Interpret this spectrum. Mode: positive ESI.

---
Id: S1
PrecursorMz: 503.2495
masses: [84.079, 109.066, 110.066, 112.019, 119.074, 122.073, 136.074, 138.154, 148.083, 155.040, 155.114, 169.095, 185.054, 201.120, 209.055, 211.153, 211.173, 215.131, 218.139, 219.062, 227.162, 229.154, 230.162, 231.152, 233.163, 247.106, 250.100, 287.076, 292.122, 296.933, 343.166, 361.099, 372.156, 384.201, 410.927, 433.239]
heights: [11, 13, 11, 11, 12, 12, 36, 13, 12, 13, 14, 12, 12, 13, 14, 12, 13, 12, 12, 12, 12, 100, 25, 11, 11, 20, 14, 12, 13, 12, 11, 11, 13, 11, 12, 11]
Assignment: Best ion formula, uncertain: C25H35N4O7+. Elutes at 228 s.
Peak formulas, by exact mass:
  m/z 136.074 C8H10NO+
  m/z 185.054 C7H9N2O4+
  m/z 209.055 C9H9N2O4+
  m/z 218.139 C10H20NO4+
  m/z 219.062 C7H11N2O6+
  m/z 229.154 C11H21N2O3+
  m/z 233.163 C14H21N2O+
  m/z 247.106 C13H15N2O3+
  m/z 287.076 C13H11N4O4+
  m/z 361.099 C17H17N2O7+ (loss of C8H18N2)
  m/z 384.201 C19H30NO7+ (loss of C6H5N3)
  m/z 433.239 C22H33N4O5+ (loss of C3H2O2)

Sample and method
Source given for the study: Homo sapiens
Instrument: maXis
Preparation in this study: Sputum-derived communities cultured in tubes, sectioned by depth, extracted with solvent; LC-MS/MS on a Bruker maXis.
Material: sputum culture section
Treatment: tobramycin
Dataset: 3D WinCF Tubes
